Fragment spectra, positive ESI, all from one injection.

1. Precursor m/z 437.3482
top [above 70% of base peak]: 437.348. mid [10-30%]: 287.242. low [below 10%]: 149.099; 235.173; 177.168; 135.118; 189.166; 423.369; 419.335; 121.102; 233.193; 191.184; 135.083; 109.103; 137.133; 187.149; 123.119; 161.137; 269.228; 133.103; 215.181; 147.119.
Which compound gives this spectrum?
Losses from the precursor: H2O to 419.335. Small ions: 137.133 C10H17+, 135.118 C10H15+, 123.119 C9H15+, 109.103 C8H13+. RT = 536 s

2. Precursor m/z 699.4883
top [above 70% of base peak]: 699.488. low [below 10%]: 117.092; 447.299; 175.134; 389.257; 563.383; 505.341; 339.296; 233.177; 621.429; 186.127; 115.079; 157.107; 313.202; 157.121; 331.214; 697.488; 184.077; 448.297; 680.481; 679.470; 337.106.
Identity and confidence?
Ion formula probably C39H72O8P+. Another ion of the same compound would help confirm this. RT = 541 s

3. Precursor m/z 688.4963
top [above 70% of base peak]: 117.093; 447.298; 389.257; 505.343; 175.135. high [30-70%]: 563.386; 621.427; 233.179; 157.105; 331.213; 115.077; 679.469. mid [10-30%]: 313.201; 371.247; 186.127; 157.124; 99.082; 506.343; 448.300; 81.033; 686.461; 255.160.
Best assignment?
No annotation. RT = 543 s

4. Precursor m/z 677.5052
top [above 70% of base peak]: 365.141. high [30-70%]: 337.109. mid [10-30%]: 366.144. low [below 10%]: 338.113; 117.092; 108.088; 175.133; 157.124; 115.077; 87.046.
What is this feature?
Ion formula probably C37H70N2NaO7+. A better scan would help confirm this. RT = 543 s

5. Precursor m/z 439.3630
top [above 70% of base peak]: 439.362 [C30H47O2+ precursor]. low [below 10%]: 149.099; 233.156 [C15H21O2+]; 287.240 [C20H31O+]; 123.119 [C9H15+]; 121.103 [C9H13+]; 421.354; 301.222; 133.103 [C10H13+]; 107.088 [C8H11+]; 187.150 [C14H19+]; 163.153; 137.137; 177.163 [C13H21+]; 163.113 [C11H15O+]; 149.137; 233.194; 159.120; 135.119; 193.161 [C13H21O+]; 215.183; 288.247.
Annotation?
Ion C30H47O2+, likely [M+H]+ of C30H46O2; structure open. Likely class: Prenol lipids. A better scan would help confirm this. Confidence 0.87. RT = 548 s.
Candidates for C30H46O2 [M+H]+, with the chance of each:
  CC1(CO)CCC2(C)CCC3(C)C(=CC(=O)C4C5(C)CC=CC(C)(C)C5CCC43C)C2C1 0.06
  CC1CCC2(C)CCC3(C)C(=CC(=O)C4C5(C)CCC(=O)C(C)(C)C5CCC43C)C2C1C 0.05
  Olean-12-ene-3,11-dione, CC1(C)CCC2(C)CCC3(C)C(=CC(=O)C4C5(C)CCC(=O)C(C)(C)C5CCC43C)C2C1 0.05
  something else 0.84

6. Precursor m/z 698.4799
top [above 70% of base peak]: 698.480 [C38H69NO8P+ precursor]. low [below 10%]: 115.076 [C6H11O2+]; 339.292 [C21H39O3+]; 695.477; 117.092 [C6H13O2+]; 696.520; 389.260; 337.109; 505.332 [C26H50O7P+]; 266.291; 99.081 [C6H11O+].
What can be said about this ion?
Ion formula probably C38H69NO8P+. A better scan would help confirm this. Confidence 0.70. RT = 550 s

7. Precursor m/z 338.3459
top [above 70% of base peak]: 97.103 [C7H13+]; 83.087 [C6H11+]; 135.119 [C10H15+]; 338.345 [C22H44NO+ precursor]. high [30-70%]: 121.103 [C9H13+]; 100.077 [C5H10NO+]; 95.087 [C7H11+]; 114.093 [C6H12NO+]; 149.134 [C11H17+]; 128.109 [C7H14NO+]; 97.066 [C6H9O+]; 111.082 [C7H11O+]; 107.087 [C8H11+]; 109.103; 125.098 [C8H13O+]; 111.118 [C8H15+]; 93.072 [C7H9+]; 81.072 [C6H9+]; 163.150 [C12H19+]; 321.320; 69.072; 303.308 [C22H39+ loss of H2O + NH3].
What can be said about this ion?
Tentatively the lipid FA 22:1 amide (C22H43NO, [M+H]+). Confidence 0.50. RT = 554 s

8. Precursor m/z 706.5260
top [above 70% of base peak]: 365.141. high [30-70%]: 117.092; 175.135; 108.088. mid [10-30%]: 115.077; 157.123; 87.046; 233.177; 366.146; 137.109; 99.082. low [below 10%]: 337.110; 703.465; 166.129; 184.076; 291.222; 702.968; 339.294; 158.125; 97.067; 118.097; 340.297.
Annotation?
Small ions: 137.109 C8H13N2+, 115.077 C6H11O2+, 99.082 C6H11O+, 87.046 C4H7O2+. RT = 554 s

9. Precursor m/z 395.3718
top [above 70% of base peak]: 145.103 [C11H13+]; 159.119 [C12H15+]; 395.372 [C29H47+ precursor]. high [30-70%]: 147.119; 133.103 [C10H13+]; 173.133 [C13H17+]. mid [10-30%]: 105.071 [C8H9+]; 131.087 [C10H11+]; 161.134 [C12H17+]; 81.073; 157.102 [C12H13+]; 95.087 [C7H11+]; 109.102 [C8H13+]; 119.087 [C9H11+]; 117.072 [C9H9+]; 107.088; 213.167; 199.150 [C15H19+]; 123.120; 135.118 [C10H15+]; 93.073; 121.102 [C9H13+].
What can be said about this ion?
Ion formula probably C29H47+. Likely class: Steroids and steroid derivatives. A better scan would help confirm this. Confidence 0.85. RT = 556 s.
Candidates, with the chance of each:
  Ikshusterol, CCC(CCC(C)C1CCC2C3C(O)C=C4CC(O)CCC4(C)C3CCC12C)C(C)C as [M+H-2H2O]+ 0.15
  Stigmast-4-ene-3,6-diol, CCC(CCC(C)C1CCC2C3CC(O)C4=CC(O)CCC4(C)C3CCC12C)C(C)C as [M+H-2H2O]+ 0.04
  CCC(CCC(C)C1CCC2C3C=CC4=CC=CCC4(C)C3CCC12C)C(C)C as [M+H]+ 0.03
  something else 0.78

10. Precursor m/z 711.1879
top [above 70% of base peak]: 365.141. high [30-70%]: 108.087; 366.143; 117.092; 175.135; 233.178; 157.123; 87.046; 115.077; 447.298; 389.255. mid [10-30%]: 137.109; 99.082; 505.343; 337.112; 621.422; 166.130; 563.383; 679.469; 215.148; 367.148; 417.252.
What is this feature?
Small ions: 137.109 C8H13N2+, 115.077 C6H11O2+, 87.046 C4H7O2+. RT = 563 s

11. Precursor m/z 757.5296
top [above 70% of base peak]: 757.529 [C42H75N2NaO6P+ precursor]. high [30-70%]: 184.075. low [below 10%]: 447.300; 389.255; 505.339; 175.135; 117.092 [C6H13O2+]; 186.126 [C11H17NNa+]; 621.424; 563.382; 679.465; 506.344; 737.510; 185.077; 564.393; 233.174; 445.231; 215.150.
Which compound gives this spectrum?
Ion formula probably C42H75N2NaO6P+. Another ion of the same compound would help confirm this. Confidence 0.81. RT = 564 s

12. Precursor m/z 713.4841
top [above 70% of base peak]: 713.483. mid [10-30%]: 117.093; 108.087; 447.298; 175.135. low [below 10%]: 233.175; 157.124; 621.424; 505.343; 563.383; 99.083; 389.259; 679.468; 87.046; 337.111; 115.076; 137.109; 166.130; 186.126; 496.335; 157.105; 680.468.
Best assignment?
Small ions: 157.124 C9H17O2+, 137.109 C8H13N2+, 117.093 C6H13O2+, 87.046 C4H7O2+. RT = 564 s

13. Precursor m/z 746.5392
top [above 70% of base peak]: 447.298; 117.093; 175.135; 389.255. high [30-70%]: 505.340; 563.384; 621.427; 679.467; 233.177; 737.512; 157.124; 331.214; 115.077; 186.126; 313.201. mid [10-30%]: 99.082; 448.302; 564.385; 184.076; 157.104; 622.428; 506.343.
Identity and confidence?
Formula candidates: C40H76NO11+, score 0.13. Small ions: 117.093 C6H13O2+, 115.077 C6H11O2+. RT = 565 s

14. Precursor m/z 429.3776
top [above 70% of base peak]: 429.378 [C29H49O2+ precursor]. mid [10-30%]: 175.114 [C12H15O+]; 411.366 [C29H47O+ loss of H2O]; 95.088 [C7H11+]; 393.353 [C29H45+ loss of 2 H2O]; 159.119. low [below 10%]: 412.373; 135.118 [C10H15+]; 123.119 [C9H15+]; 147.120; 81.074; 133.100 [C10H13+]; 121.103 [C9H13+]; 189.132; 211.151; 145.103 [C11H13+]; 163.114; 199.149 [C15H19+]; 105.072 [C8H9+]; 163.151; 157.101 [C12H13+]; 185.136.
Annotation?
[M+H]+ of C29H48O2; a weak lead is CCC(CCC(C)C1CCC2C3C(=O)C=C4CC(O)CCC4(C)C3CCC12C)C(C)C or something close to it. Likely class: Steroids and steroid derivatives. Confidence 0.51. RT = 567 s.
Candidates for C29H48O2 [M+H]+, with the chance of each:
  CCC(CCC(C)C1CCC2C3C(=O)C=C4CC(O)CCC4(C)C3CCC12C)C(C)C 0.24
  6alpha-hydroxystigmast-4-en-3-one, CCC(CCC(C)C1CCC2C3CC(O)C4=CC(=O)CCC4(C)C3CCC12C)C(C)C 0.10
  CCC(CCC(C)C1CCC2C3C(C=O)=C4CC(O)CCC4(C)C3CCC12C)C(C)C 0.05
  something else 0.61

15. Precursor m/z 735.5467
top [above 70% of base peak]: 117.093 [C6H13O2+]; 108.088; 175.135. high [30-70%]: 115.077 [C6H11O2+]; 233.177; 87.046 [C4H7O2+]; 157.124 [C9H17O2+]; 99.082 [C6H11O+]. mid [10-30%]: 137.108; 166.131; 184.077 [C12H10NO+]; 309.232; 337.109; 101.097 [C6H13O+]; 176.139; 367.274; 158.128; 173.119; 195.149 [C11H19N2O+]; 118.096; 483.357. low [below 10%]: 291.224.
What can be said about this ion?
Ion formula probably C42H76N2O6P+. A better scan would help confirm this. Confidence 0.84. RT = 567 s

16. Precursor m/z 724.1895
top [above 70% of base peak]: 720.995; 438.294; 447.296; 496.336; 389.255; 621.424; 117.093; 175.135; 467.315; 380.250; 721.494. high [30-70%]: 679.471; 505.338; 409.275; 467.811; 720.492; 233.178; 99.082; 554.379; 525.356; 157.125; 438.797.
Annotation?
Small ions: 99.082 C6H11O+. RT = 572 s

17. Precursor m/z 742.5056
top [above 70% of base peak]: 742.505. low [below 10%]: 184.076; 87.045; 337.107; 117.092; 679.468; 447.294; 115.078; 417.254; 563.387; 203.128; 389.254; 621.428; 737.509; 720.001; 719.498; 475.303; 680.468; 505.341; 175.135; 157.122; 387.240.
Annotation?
Small ions: 87.045 C4H7O2+. RT = 574 s

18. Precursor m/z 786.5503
top [above 70% of base peak]: 786.552. high [30-70%]: 184.075. low [below 10%]: 505.344; 563.381; 447.302; 621.423; 186.127; 117.092 [C6H13O2+]; 389.255; 175.135 [C9H19O3+]; 679.465; 157.123 [C9H17O2+]; 185.078; 157.106; 337.109; 737.514; 233.178; 448.303; 783.605.
What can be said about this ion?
Ion formula probably C44H78NNaO7P+. Another ion of the same compound would help confirm this. Confidence 0.61. RT = 575 s

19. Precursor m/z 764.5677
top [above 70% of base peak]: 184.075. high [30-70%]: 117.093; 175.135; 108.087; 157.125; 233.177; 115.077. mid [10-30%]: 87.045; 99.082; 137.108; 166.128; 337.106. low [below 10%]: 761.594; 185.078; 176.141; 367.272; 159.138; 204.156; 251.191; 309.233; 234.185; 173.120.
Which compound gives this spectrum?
Small ions: 115.077 C6H11O2+, 99.082 C6H11O+, 87.045 C4H7O2+. RT = 578 s

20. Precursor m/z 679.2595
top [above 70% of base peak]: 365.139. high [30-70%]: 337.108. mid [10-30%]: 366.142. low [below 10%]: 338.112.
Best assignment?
Formula candidates: C33H43O15+, score 0.41. RT = 582 s

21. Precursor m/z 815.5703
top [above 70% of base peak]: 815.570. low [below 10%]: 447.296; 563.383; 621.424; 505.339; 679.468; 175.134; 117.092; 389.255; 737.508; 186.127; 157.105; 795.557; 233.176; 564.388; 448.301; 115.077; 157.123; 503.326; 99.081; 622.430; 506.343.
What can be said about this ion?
Small ions: 115.077 C6H11O2+. RT = 591 s

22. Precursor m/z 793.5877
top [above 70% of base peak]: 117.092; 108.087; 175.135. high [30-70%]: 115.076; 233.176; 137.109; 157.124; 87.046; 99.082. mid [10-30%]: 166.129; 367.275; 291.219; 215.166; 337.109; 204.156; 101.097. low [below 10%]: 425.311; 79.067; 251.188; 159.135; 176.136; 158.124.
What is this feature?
Small ions: 157.124 C9H17O2+, 137.109 C8H13N2+, 99.082 C6H11O+, 87.046 C4H7O2+. RT = 591 s

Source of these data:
Organism: Homo sapiens
Mass spectrometer: maXis
Preparation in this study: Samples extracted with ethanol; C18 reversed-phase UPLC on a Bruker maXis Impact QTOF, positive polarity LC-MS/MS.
Method: C18 RP-UPLC maXis Impact positive mode
Clinical group: healthy late preterm infant
Material: oral cavity swab
Tags: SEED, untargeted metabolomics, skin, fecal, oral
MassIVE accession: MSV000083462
